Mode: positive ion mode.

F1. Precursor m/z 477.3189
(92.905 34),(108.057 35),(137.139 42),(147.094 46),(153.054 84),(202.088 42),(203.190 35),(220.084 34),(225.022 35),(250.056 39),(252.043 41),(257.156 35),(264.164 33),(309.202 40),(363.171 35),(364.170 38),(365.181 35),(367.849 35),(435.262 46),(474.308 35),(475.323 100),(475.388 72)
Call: Ion formula probably C26H46NaO6+. A better scan would help confirm this. Much of the strong signal is not assigned to this ion. tR 472 s.

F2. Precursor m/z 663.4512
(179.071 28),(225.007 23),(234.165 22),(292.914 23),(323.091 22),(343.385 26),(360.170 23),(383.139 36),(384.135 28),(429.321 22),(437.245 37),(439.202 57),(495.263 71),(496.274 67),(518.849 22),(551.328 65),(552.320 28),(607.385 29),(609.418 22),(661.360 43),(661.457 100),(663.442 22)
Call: Ion formula C42H64O4P+; adduct and structure open. A better scan would help confirm this. Much of the strong signal is not assigned to this ion. tR 473 s.

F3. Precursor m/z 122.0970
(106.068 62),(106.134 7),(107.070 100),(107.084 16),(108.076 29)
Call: Ion formula probably C8H12N+. A better scan would help confirm this. Much of the strong signal is not assigned to this ion. tR 474 s.

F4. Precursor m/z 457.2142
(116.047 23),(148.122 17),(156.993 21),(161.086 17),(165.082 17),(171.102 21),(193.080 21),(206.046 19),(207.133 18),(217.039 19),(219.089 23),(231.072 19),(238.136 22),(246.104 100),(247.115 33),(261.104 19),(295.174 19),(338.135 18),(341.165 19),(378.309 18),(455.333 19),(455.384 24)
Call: Ion formula probably C29H25N6+. A better scan would help confirm this. tR 475 s.

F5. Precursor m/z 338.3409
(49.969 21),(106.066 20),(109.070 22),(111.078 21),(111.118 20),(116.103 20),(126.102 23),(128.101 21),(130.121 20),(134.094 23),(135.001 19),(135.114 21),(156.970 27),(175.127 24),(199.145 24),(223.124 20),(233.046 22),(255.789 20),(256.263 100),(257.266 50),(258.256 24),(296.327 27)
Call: Ion formula probably C22H44NO+. A better scan would help confirm this. Much of the strong signal is not assigned to this ion. tR 476 s.

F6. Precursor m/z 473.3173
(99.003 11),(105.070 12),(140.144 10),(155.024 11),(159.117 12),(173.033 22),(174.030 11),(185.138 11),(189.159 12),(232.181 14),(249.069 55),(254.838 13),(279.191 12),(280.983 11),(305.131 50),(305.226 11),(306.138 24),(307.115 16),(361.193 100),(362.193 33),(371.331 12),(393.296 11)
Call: Ion formula probably C29H46O3P+. A better scan would help confirm this. tR 478 s.

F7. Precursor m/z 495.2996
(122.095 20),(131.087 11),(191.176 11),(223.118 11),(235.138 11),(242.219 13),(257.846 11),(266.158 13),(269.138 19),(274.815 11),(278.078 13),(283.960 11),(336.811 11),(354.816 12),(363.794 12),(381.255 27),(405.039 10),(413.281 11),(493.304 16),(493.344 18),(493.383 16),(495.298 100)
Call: Ion formula C29H45NaO3P+; adduct and structure open. This ion alone may not settle the call. Much of the strong signal is not assigned to this ion. tR 479 s.

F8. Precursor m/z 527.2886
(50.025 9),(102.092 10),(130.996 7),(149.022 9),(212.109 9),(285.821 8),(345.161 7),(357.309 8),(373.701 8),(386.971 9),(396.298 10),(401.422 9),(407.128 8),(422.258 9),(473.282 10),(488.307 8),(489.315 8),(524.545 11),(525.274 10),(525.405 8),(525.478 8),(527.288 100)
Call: Ion formula probably C29H45NaO5P+. This ion alone may not settle the call. tR 480 s.

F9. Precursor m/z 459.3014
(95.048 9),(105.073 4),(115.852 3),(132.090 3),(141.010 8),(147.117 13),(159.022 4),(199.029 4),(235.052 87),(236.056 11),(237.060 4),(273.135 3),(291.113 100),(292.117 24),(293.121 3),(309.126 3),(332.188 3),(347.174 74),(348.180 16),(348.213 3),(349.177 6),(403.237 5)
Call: C28H44O3P+; most likely C28H43O3P as [M+H]+. No structure assigned. Likely class: Benzene and substituted derivatives. tR 482 s.
Annotated peaks: 403.237 = C24H36O3P+; 347.174 = C20H28O3P+; 291.113 = C16H20O3P+; 147.117 = C11H15+
Candidates for C28H43O3P [M+H]+, with the chance of each: bis(2,4-ditert-butylphenyl) hydrogen phosphite, CC(C)(C)c1ccc(OP(O)Oc2ccc(C(C)(C)C)cc2C(C)(C)C)c(C(C)(C)C)c1: 49%; bis(3,5-ditert-butylphenyl) hydrogen phosphite, CC(C)(C)c1cc(OP(O)Oc2cc(C(C)(C)C)cc(C(C)(C)C)c2)cc(C(C)(C)C)c1: 3%; bis(3,4-ditert-butylphenyl) hydrogen phosphite, CC(C)(C)c1ccc(OP(O)Oc2ccc(C(C)(C)C)c(C(C)(C)C)c2)cc1C(C)(C)C: 3%; none of these: 45%

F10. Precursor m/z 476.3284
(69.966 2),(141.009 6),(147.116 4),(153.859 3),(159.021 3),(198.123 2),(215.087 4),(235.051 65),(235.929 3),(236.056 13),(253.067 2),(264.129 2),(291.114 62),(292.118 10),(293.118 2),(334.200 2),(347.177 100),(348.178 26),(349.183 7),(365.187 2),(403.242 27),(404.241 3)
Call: Tentatively bis(2,4-ditert-butylphenyl) hydrogen phosphite, CC(C)(C)c1ccc(OP(O)Oc2ccc(C(C)(C)C)cc2C(C)(C)C)c(C(C)(C)C)c1 (C28H43O3P, [M+NH4]+). Likely class: Benzene and substituted derivatives. tR 482 s.
Annotated peaks: 403.242 = C24H36O3P+; 347.177 = C20H28O3P+; 291.114 = C16H20O3P+; 147.116 = C11H15+
Candidates for C28H43O3P [M+NH4]+, with the chance of each: bis(2,4-ditert-butylphenyl) hydrogen phosphite, CC(C)(C)c1ccc(OP(O)Oc2ccc(C(C)(C)C)cc2C(C)(C)C)c(C(C)(C)C)c1: 56%; none of these: 44%

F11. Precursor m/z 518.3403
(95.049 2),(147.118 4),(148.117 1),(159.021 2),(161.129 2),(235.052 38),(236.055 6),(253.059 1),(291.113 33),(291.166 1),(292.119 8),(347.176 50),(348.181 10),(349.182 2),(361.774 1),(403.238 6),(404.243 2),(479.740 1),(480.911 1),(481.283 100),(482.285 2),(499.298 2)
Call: C30H49NO4P+; most likely C30H45O4P as [M+NH4]+. No structure assigned. Likely class: Benzene and substituted derivatives. tR 484 s.
Annotated peaks: 403.238 = C24H36O3P+; 347.176 = C20H28O3P+; 291.113 = C16H20O3P+
Candidates for C30H45O4P [M+NH4]+, with the chance of each: CC(=O)OP(Oc1ccc(C(C)(C)C)cc1C(C)(C)C)Oc1ccc(C(C)(C)C)cc1C(C)(C)C (in silico): 14%; none of these: 86%

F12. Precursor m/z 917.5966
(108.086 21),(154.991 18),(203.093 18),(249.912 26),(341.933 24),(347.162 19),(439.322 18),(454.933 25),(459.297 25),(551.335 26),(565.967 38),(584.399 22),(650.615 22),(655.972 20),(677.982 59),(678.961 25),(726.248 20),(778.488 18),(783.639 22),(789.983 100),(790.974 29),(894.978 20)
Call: Ion formula probably C56H87O6P2+. This ion alone may not settle the call. Much of the strong signal is not assigned to this ion. tR 485 s.

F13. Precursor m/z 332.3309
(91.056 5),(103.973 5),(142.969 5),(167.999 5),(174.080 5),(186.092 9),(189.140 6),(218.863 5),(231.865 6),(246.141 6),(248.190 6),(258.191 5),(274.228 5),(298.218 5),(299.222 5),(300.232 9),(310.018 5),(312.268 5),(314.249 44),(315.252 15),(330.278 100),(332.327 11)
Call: Ion formula probably C23H42N+. A better scan would help confirm this. Much of the strong signal is not assigned to this ion. tR 487 s.

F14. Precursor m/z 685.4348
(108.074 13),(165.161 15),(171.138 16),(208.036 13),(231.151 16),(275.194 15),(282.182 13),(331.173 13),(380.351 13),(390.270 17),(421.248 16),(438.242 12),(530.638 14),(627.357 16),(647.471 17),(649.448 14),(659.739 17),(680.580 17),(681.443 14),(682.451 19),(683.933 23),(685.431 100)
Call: Ion formula probably C42H63NaO4P+. This ion alone may not settle the call. tR 489 s.

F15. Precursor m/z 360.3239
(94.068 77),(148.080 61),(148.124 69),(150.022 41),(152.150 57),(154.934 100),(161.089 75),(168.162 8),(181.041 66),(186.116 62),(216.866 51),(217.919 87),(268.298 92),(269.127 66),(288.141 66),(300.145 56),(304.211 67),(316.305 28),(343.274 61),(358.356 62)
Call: Ion formula probably C22H43NNaO+. This ion alone may not settle the call. Much of the strong signal is not assigned to this ion. tR 490 s.

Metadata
MS platform: maXis
Study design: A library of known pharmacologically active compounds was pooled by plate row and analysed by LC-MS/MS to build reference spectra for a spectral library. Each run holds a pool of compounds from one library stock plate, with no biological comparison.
Extract: methanol
Dose: 10 µM
Run type: standard
Project: NIH Pharmacologically Active Library
Accession: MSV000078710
